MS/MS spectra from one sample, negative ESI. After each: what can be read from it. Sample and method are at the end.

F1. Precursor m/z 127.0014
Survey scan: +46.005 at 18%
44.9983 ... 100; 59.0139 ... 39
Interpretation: Probably not a sample metabolite as such: salt cluster ion, C3H4O4Na-. Confidence 0.97. Retention time: 403 s. CE 77.

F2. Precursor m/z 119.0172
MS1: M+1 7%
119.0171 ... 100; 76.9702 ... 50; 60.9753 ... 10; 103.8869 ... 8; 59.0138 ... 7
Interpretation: Best ion formula, uncertain: C4H7O2S-. This scan alone may not settle the call. Confidence 0.86. Retention time: 405 s. CE 77.
Peak assignments: m/z 59.0138 C2H3O2- (loss of C2H4S) | m/z 60.9753 CHOS- (loss of C3H6O) | m/z 76.9702 CHO2S- (loss of C3H6) | m/z 119.0171 C4H7O2S- precursor

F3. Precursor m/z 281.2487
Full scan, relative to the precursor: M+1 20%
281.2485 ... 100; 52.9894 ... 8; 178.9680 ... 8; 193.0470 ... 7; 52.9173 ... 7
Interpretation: Composition C18H33O2-; not identified further. Retention time: 407 s. CE 77.

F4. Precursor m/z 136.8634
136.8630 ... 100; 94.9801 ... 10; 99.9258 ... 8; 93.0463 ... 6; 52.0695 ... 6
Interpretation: Likely inorganic or metal-containing ion. This scan alone may not settle the call. Confidence 0.69. The spectrum may be mixed. Retention time: 405 s. CE 77.

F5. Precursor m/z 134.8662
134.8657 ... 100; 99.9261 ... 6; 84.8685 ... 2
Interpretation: Likely inorganic or metal-containing ion. This scan alone may not settle the call. Confidence 0.78. The spectrum may be mixed. Retention time: 404 s. CE 77.

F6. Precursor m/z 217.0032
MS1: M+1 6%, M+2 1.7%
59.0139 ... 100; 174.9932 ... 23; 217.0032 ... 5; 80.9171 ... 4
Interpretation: Best ion formula, uncertain: C4H9O8S-. This ion alone may not settle the call. Confidence 0.65. Retention time: 401 s. CE 77.
Peak assignments: m/z 59.0139 C2H3O2- | m/z 217.0032 C4H9O8S- precursor

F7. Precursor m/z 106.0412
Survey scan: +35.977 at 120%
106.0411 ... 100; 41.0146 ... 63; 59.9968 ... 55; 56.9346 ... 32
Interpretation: Ion C5H4N3-, likely [M-H]- of C5H5N3; structure open. Retention time: 403 s. CE 77.

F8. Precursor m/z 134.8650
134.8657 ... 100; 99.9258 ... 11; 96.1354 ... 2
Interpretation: Likely inorganic or metal-containing ion. This scan alone may not settle the call. Confidence 0.78. The spectrum may be mixed. Retention time: 406 s. CE 77.

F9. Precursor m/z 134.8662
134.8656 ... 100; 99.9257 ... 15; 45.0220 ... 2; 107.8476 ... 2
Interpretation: Likely inorganic or metal-containing ion. This scan alone may not settle the call. Confidence 0.78. The spectrum may be mixed. Retention time: 408 s. CE 77.

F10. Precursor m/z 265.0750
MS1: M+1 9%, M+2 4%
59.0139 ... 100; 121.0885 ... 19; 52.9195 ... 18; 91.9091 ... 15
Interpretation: Best ion formula, uncertain: C10H17O6S-. This scan alone may not settle the call. Confidence 0.86. Retention time: 405 s. CE 77.
Peak assignments: m/z 59.0139 C2H3O2-

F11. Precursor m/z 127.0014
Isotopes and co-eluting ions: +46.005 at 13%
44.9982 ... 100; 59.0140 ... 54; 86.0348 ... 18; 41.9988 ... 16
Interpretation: Probably not a sample metabolite as such: salt cluster ion, C3H4O4Na-. Confidence 0.97. Retention time: 407 s. CE 77.

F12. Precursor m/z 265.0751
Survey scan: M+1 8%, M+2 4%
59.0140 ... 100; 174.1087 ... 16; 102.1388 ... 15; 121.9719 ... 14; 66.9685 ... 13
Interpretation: Ion C10H17O6S-, likely [M-H]- of C10H18O6S; structure open. This scan alone may not settle the call. Confidence 0.73. Retention time: 401 s. CE 77.
Peak assignments: m/z 59.0140 C2H3O2-

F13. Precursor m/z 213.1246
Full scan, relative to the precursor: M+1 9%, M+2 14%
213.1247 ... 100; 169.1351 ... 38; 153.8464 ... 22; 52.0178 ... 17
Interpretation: Ion C10H17N2O3-, likely [M-H]- of C10H18N2O3; structure open. Retention time: 408 s. CE 77.

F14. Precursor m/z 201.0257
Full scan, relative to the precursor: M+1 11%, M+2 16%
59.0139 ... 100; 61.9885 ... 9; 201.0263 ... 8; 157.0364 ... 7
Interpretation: Candidate ion formulas, none certain: C5H13O4S2- (score 0.08, explains 53%). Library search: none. Retention time: 408 s. CE 77.

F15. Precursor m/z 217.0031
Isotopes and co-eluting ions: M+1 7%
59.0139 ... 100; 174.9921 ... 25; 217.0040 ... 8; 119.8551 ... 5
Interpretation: Best ion formula, uncertain: C4H9O8S-. This ion alone may not settle the call. Confidence 0.72. Retention time: 405 s. CE 77.
Peak assignments: m/z 59.0139 C2H3O2- | m/z 174.9921 C2H7O7S- (loss of C2H2O) | m/z 217.0040 C4H9O8S- precursor

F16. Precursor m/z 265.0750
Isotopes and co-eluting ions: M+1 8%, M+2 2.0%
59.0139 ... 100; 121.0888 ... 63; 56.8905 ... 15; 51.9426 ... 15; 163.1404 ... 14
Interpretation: Composition C10H17O6S-; not identified further. This scan alone may not settle the call. Much of the strong signal is not assigned to this ion. Retention time: 409 s. CE 77.

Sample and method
Sample origin: Escherichia coli
Mass spectrometer: Thermo Orbitrap Exploris 240
Preparation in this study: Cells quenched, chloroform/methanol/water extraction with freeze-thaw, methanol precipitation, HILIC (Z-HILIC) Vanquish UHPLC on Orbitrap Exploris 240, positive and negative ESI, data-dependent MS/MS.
Sample: dose: 4x MIC; material: bacterial cell pellet; strain: clinical isolate; time: 2 h
Dataset: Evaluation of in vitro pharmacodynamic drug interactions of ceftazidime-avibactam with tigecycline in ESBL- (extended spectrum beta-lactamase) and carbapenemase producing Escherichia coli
